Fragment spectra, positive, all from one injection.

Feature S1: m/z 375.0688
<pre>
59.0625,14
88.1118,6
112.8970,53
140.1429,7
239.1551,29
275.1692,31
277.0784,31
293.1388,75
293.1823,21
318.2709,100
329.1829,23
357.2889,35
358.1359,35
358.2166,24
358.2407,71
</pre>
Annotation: Low-mass fragments fit 140.1429 C9H18N+, 88.1118 C5H14N+. Eluted at 36 s.

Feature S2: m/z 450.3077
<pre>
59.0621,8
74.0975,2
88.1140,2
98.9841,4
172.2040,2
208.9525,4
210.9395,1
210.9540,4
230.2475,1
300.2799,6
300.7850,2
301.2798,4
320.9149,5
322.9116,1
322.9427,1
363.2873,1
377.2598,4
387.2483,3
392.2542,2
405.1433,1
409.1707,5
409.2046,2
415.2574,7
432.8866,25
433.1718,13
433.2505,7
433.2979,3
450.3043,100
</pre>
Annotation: Tentative composition C23H40N5O4+. This ion alone may not settle the call. Eluted at 49 s.

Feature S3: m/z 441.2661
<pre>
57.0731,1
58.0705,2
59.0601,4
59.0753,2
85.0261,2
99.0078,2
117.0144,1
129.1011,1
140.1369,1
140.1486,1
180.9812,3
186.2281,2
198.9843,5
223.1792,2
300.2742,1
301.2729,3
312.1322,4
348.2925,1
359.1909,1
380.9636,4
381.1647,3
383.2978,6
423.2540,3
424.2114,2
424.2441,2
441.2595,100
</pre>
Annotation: Precursor loses H2O to 423.2540. Low-mass fragments fit 99.0078 C4H3O3+, 59.0601 C2H7N2+. Eluted at 55 s.

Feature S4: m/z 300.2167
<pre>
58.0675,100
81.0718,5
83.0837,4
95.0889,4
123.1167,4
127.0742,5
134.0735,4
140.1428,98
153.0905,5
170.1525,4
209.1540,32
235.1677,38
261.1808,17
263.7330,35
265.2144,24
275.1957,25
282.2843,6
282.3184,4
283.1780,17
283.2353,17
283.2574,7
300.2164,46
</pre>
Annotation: Tentative composition C16H30NO4+. This spectrum alone may not be enough to confirm it. Eluted at 56 s.

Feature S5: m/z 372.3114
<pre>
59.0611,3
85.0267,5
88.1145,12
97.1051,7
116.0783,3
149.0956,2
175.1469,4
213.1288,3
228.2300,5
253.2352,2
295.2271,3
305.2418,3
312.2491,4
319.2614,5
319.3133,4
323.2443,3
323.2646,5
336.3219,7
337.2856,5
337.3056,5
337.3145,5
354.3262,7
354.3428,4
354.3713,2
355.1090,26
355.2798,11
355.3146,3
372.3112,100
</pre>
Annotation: Tentative composition C21H42NO4+. This spectrum alone may not be enough to confirm it. Eluted at 80 s.

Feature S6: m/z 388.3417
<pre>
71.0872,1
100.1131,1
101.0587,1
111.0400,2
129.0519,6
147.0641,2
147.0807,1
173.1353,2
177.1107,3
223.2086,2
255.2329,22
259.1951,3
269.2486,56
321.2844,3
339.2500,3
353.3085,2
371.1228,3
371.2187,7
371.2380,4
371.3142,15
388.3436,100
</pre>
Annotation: Precursor loses NH3 to 371.3142. Formula candidates: C22H46NO4+ (49% of fragment height). If right, neutral C22H42O4, [M+NH4]+. If C22H46NO4+: main product ions: 371.3142 C22H43O4+, 269.2486 C17H33O2+, 255.2329 C16H31O2+. Eluted at 82 s.

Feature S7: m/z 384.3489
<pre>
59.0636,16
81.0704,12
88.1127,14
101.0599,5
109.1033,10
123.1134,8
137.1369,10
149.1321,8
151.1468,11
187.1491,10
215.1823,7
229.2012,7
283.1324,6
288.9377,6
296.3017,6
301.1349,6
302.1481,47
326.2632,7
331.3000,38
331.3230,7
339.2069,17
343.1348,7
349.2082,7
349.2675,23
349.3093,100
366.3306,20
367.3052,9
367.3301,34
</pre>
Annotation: Tentative composition C23H46NO3+. Eluted at 87 s.

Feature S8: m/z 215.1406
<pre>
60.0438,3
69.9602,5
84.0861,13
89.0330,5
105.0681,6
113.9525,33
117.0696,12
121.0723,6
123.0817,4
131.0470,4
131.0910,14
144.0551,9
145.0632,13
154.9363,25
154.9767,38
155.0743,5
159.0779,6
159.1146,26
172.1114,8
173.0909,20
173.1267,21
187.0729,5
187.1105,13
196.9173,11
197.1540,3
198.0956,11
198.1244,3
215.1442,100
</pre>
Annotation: Precursor loses C4H8 to 159.0779. Low-mass fragments fit 172.1114 C12H14N+. Eluted at 89 s.

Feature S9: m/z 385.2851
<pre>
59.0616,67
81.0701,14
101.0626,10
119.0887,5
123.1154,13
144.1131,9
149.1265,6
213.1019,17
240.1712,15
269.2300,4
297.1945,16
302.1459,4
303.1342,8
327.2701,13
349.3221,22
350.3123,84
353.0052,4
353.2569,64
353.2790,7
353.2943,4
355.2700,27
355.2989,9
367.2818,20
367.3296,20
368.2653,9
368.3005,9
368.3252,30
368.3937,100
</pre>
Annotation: Precursor loses CH4O to 353.2569. Low-mass fragments fit 81.0701 C6H9+. Eluted at 90 s.

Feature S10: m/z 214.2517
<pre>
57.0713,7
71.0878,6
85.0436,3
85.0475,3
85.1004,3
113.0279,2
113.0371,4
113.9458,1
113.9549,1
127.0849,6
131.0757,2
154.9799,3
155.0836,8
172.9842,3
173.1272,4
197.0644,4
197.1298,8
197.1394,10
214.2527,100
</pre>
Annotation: Tentative composition C14H32N+. This scan alone may not settle the call. Eluted at 94 s.

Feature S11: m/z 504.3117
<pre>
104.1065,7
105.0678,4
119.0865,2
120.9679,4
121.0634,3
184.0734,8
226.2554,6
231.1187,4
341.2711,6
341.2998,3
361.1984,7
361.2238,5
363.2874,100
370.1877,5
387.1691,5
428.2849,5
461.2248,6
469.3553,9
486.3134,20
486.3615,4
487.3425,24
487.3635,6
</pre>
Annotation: Tentative composition C25H47NO7P+. Eluted at 95 s.
Fragment ions: 104.1065 C5H14NO+ | 184.0734 C5H15NO4P+ | 363.2874 C23H39O3+

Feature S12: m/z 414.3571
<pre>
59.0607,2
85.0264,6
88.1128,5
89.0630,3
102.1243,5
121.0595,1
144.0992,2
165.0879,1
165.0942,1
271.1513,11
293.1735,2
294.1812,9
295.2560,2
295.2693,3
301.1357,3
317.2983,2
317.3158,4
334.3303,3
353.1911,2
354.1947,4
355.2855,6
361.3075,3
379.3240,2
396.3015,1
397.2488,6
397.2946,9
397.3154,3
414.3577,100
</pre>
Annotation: Low-mass fragments fit 88.1128 C5H14N+, 59.0607 C2H7N2+. Eluted at 103 s.

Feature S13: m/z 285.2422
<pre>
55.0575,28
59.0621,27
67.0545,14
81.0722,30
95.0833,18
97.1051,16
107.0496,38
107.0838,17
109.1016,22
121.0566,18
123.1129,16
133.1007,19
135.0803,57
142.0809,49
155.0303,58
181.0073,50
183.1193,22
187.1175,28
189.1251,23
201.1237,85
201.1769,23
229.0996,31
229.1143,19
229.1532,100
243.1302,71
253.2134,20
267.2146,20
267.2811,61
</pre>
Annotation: Low-mass fragments fit 109.1016 C8H13+, 67.0545 C5H7+. Eluted at 107 s.

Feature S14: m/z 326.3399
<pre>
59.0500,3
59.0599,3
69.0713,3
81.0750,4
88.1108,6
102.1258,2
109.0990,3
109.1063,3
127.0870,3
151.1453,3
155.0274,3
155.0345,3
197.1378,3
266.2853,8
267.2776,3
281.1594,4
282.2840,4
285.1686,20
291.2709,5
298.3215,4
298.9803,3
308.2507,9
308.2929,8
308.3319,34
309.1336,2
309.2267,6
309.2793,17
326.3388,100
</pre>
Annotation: Low-mass fragments fit 88.1108 C5H14N+, 59.0599 C2H7N2+, 59.0500 C3H7O+. Eluted at 141 s.

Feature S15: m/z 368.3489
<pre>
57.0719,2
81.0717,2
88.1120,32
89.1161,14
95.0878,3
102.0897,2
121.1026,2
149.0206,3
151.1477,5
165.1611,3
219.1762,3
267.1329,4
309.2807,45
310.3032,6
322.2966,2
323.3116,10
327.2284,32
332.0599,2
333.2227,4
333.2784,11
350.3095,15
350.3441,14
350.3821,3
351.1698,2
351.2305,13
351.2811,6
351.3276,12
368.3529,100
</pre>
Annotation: Low-mass fragments fit 151.1477 C11H19+, 88.1120 C5H14N+. Eluted at 146 s.

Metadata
Organism or sample type: Mus musculus
This injection: material: sciatic nerve; strain: C57BL/6; time: 24 weeks of age; treatment: high-fat diet, diet reversed to control
Dataset: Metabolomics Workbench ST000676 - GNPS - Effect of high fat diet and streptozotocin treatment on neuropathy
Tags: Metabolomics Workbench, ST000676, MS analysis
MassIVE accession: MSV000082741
